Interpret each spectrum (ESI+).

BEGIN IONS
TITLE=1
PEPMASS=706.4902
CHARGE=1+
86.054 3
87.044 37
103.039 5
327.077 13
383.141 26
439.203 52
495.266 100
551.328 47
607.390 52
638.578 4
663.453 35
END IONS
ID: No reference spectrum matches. No confident formula. Small ions: 103.039 C4H7O3+, 87.044 C4H7O2+. tR 706 s.

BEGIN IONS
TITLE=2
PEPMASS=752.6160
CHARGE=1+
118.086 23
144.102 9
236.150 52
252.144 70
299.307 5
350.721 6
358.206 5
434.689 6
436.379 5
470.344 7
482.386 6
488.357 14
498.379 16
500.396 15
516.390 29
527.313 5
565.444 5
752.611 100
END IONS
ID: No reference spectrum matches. No confident formula. Small ions: 144.102 C7H14NO2+, 118.086 C5H12NO2+. tR 552 s.

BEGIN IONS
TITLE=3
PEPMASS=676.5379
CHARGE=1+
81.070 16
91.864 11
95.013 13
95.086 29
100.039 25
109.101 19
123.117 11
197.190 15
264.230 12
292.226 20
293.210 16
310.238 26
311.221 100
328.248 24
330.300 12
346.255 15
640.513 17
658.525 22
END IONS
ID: Ion formula probably C37H74NO9+. tR 519 s.
Peak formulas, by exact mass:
- 658.525 = C37H72NO8+
- 640.513 = C37H70NO7+
- 330.300 = C19H40NO3+
- 328.248 = C18H34NO4+
- 311.221 = C18H31O4+
- 310.238 = C18H32NO3+
- 293.210 = C18H29O3+
- 292.226 = C18H30NO2+
- 197.190 = C13H25O+
- 123.117 = C9H15+
- 109.101 = C8H13+
- 100.039 = C4H6NO2+
- 95.086 = C7H11+
- 95.013 = C5H3O2+
- 81.070 = C6H9+

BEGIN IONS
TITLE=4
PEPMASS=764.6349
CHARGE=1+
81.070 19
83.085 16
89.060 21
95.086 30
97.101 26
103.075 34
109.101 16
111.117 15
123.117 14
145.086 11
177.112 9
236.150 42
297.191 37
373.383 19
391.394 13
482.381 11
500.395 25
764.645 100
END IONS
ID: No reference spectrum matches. No confident formula. Small ions: 145.086 C7H13O3+, 123.117 C9H15+, 111.117 C8H15+, 109.101 C8H13+, 103.075 C5H11O2+, 97.101 C7H13+, 95.086 C7H11+, 89.060 C4H9O2+, 83.085 C6H11+, 81.070 C6H9+. Often a marker: 89.060 (polyethylene glycol unit); isomers are possible. tR 652 s.

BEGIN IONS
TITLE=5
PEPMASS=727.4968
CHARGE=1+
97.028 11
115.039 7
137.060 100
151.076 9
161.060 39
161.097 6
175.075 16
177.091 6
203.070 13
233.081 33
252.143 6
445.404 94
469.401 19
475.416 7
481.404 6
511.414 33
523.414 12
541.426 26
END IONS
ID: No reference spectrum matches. No confident formula. Small ions: 151.076 C9H11O2+, 115.039 C5H7O3+, 97.028 C5H5O2+. tR 491 s.

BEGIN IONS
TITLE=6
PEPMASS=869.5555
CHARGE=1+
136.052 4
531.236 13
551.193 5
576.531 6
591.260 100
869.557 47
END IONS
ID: [M+H]+ of C55H72N4O5; a weak lead is C=CC1=C(C)c2cc3[nH]c(c4c5[nH]c(cc6nc(cc1n2)C(C)=C6C=C)c(C)c5C(O)=C4C(=O)OC)C(CCC(=O)OCC=C(C)CCCC(C)CCCC(C)CCCC(C)C)C3C or something close to it. tR 748 s.
Peak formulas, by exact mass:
- 869.557 = precursor
- 591.260 = C35H35N4O5+
Candidates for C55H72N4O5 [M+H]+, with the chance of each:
- C=CC1=C(C)c2cc3[nH]c(c4c5[nH]c(cc6nc(cc1n2)C(C)=C6C=C)c(C)c5C(O)=C4C(=O)OC)C(CCC(=O)OCC=C(C)CCCC(C)CCCC(C)CCCC(C)C)C3C 0.33
- C=CC1=C(C)c2cc3nc(c4c5[nH]c(cc6[nH]c(cc1n2)c(C)c6C=C)c(C)c5C(O)=C4C(=O)OC)C(CCC(=O)OCC=C(C)CCCC(C)CCCC(C)CCCC(C)C)C3C 0.09
- C=CC1=C(C)c2cc3[nH]c(cc4nc(c5c6[nH]c(cc1n2)c(C)c6C(O)=C5C(=O)OC)C(CCC(=O)OCC=C(C)CCCC(C)CCCC(C)CCCC(C)C)C4C)c(C)c3C=C 0.08
- C=CC1=C(C)c2cc3[nH]c(cc4nc(c5c6[nH]c(cc1n2)c(C)c6C(=O)C5C(=O)OC)C(CCC(=O)OCC=C(C)CCCC(C)CCCC(C)CCCC(C)C)C4C)c(C)c3C=C 0.05
- C=CC1=C(C)c2cc3[nH]c(c(CCC(=O)OCC=C(C)CCCC(C)CCCC(C)CCCC(C)C)c3C)c3c4nc(cc5[nH]c(cc1n2)c(C)c5CC)C(C)=C4C(=O)C3C(=O)OC 0.05
- other 0.40

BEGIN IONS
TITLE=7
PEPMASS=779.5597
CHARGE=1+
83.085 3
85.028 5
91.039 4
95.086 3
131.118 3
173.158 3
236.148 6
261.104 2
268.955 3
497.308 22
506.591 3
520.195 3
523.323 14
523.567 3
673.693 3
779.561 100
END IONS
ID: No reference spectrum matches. No confident formula. Small ions: 131.118 C6H15N2O+, 95.086 C7H11+, 91.039 C3H7O3+, 85.028 C4H5O2+, 83.085 C6H11+. tR 716 s.

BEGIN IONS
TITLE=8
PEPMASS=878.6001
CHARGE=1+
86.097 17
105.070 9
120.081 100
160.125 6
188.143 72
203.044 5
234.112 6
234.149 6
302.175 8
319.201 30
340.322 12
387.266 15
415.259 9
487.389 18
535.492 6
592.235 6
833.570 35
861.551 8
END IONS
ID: Ion formula probably C50H80N5O8+. This ion alone may not settle the call. tR 608 s.
Peak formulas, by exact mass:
- 535.492 = C32H63N4O2+
- 487.389 = C30H51N2O3+
- 415.259 = C24H35N2O4+
- 387.266 = C23H35N2O3+
- 340.322 = C21H42NO2+
- 319.201 = C18H27N2O3+
- 302.175 = C18H24NO3+
- 234.149 = C14H20NO2+
- 234.112 = C13H16NO3+
- 188.143 = C13H18N+
- 120.081 = C8H10N+
- 105.070 = C8H9+
- 86.097 = C5H12N+

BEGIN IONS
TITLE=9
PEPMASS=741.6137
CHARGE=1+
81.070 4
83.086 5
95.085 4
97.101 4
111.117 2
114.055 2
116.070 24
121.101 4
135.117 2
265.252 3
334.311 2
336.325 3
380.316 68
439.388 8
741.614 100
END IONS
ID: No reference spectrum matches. Candidate ion formulas, none certain: C46H81N2O5+, score 0.21. Small ions: 121.101 C9H13+, 116.070 C5H10NO2+, 97.101 C7H13+, 95.085 C7H11+, 83.086 C6H11+, 81.070 C6H9+. tR 622 s.

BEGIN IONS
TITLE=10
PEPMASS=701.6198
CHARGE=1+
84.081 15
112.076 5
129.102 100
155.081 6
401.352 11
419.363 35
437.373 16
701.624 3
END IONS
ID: Ion formula probably C44H81N2O4+. tR 641 s.
Peak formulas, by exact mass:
- 701.624 = precursor
- 437.373 = C26H49N2O3+
- 419.363 = C26H47N2O2+
- 401.352 = C26H45N2O+
- 155.081 = C7H11N2O2+
- 129.102 = C6H13N2O+
- 112.076 = C6H10NO+
- 84.081 = C5H10N+

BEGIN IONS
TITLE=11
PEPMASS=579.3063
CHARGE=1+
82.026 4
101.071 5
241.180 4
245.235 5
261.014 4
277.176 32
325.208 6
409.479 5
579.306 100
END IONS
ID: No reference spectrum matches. Candidate ion formulas, none certain: C33H43N2O7+, score 0.21. Small ions: 101.071 C4H9N2O+. tR 570 s.

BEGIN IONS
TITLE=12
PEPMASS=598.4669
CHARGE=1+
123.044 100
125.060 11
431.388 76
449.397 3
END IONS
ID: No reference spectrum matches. No confident formula. Small ions: 125.060 C7H9O2+, 123.044 C7H7O2+. tR 535 s.

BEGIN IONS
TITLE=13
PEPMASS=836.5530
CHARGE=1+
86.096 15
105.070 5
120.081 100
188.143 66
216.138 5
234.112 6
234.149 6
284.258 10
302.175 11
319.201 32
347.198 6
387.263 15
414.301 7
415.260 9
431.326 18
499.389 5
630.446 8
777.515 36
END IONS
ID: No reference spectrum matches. No confident formula. Small ions: 120.081 C8H10N+, 105.070 C8H9+, 86.096 C5H12N+. Often a marker: 120.081 (phenylalanine immonium); isomers are possible. tR 518 s.

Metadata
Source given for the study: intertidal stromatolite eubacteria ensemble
Instrument: Q Exactive
Preparation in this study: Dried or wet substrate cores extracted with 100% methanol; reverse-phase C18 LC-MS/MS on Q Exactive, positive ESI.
Sample metadata: material: stromatolite substrate core; method: C18 reverse phase, positive ESI, Q Exactive; extract: methanol (100%); time: day 2; core depth: bottom; setting: Middle of pool
Data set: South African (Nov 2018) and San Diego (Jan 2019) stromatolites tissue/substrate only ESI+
